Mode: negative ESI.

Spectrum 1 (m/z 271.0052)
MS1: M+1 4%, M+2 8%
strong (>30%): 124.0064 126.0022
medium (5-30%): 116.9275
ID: Tentative composition C4H12N2NaO6S2-. Another ion of the same compound would help confirm this. Much of the strong signal is not assigned to this ion. Observed at 10.1 min. Collision energy 30.

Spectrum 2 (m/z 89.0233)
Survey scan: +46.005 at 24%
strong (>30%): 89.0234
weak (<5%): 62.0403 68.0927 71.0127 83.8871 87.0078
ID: Precursor loses H2O to 71.0127. No confident formula. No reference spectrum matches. Observed at 10.1 min. Collision energy 30.

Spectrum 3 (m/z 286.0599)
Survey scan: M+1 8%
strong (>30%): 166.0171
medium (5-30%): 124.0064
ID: Ion C8H16NO8S-, likely [M-H]- of C8H17NO8S; structure open. Observed at 10.1 min. Collision energy 30.
Candidates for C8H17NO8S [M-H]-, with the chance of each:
O=S(=O)(O)CCNC1OC(CO)C(O)C(O)C1O (11%)
O=CC(NCCS(=O)(=O)O)C(O)C(O)C(O)CO (in silico) (6%)
O=C(CNCCS(=O)(=O)O)C(O)C(O)C(O)CO (4%)
other (79%)
Peaks:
166.0171 C4H8NO4S-
124.0064 C2H6NO3S-

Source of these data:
Species: Mus musculus
Acquired on: Thermo Q Exactive HF-X Orbitrap
Sample metadata: material: Liver; method: HILIC negative mode; treatment: fasting 18 h; extract: acetonitrile/methanol/water 4/4/2; genotype: hepatic Pptc7 knockout; chromatography: HILIC; Merck ZIC-HILIC (2.1x100 mm, 3.5 μm)
Study: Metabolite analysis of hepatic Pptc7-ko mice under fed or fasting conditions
